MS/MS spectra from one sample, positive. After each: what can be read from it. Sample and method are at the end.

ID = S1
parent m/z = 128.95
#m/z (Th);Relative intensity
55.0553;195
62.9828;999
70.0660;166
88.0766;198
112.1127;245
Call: Unknown. tR 8.3 min.

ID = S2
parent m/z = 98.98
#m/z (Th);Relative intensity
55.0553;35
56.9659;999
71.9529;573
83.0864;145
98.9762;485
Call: Reads as inorganic or metal-containing ion. tR 8.4 min.

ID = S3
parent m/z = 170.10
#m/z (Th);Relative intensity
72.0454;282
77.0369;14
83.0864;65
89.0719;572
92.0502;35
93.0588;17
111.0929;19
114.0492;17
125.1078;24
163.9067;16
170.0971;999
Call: Unknown. tR 8.4 min.

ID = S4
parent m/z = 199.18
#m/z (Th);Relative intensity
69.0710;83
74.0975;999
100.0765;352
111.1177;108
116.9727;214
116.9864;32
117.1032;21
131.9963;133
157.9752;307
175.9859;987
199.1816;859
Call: Small ions: 111.1177 C8H15+, 100.0765 C5H10NO+. tR 8.4 min.

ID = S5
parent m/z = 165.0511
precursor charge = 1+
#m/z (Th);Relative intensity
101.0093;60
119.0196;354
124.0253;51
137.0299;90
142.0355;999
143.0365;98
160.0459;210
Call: Reads as magnesium adduct ion (MgC6H9N2O2+). tR 8.4 min.

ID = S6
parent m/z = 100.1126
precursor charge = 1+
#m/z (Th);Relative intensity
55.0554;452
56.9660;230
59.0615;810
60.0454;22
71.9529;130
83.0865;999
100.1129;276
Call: Unassigned. tR 8.4 min.

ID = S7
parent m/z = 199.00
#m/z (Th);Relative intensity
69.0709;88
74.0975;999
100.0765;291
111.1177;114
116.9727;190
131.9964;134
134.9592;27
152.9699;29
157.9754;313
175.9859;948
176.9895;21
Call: Reads as metal adduct ion. tR 8.4 min.

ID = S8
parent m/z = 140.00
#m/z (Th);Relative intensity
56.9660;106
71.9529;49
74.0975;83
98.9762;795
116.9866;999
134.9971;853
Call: Reads as inorganic or metal-containing ion. tR 8.5 min.

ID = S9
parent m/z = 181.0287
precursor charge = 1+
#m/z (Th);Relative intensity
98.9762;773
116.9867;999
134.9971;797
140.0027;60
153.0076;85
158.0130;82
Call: Reads as calcium adduct ion (CaC6H9N2O2+). tR 8.6 min.

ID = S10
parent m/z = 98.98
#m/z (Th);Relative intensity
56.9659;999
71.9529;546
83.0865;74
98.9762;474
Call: Reads as inorganic or metal-containing ion. tR 8.6 min.

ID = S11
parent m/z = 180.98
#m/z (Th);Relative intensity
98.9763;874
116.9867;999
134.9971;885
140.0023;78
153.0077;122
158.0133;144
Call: Reads as calcium adduct ion (CaC4H3N3O3+). tR 8.6 min.

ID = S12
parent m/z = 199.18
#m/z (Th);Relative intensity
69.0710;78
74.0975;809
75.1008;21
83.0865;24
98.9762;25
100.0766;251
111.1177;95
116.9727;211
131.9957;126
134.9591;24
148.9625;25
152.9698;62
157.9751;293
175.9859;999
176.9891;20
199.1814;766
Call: Small ions: 111.1177 C8H15+, 100.0766 C5H10NO+. tR 8.6 min.

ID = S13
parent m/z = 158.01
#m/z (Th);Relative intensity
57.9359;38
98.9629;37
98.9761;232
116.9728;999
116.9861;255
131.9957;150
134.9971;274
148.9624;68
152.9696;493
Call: Reads as inorganic or metal-containing ion. tR 8.6 min.

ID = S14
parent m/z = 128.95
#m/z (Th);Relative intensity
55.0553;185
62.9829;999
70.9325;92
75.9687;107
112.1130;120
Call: Reads as inorganic or metal-containing ion. tR 8.7 min.

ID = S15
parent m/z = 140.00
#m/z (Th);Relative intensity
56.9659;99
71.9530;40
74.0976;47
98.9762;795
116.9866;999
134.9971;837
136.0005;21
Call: Reads as inorganic or metal-containing ion. tR 8.7 min.

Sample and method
Species: Mesorhizobium_sp
Acquired on: Q Exactive
Preparation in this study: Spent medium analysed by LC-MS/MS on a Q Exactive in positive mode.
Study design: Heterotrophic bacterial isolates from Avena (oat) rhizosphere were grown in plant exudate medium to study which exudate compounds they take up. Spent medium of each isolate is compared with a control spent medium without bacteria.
Method: Q Exactive, positive mode, LC-MS/MS
Treatment: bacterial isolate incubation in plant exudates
Material: spent medium
Strain: URHA0056
Project: Avena isolates exudates uptake
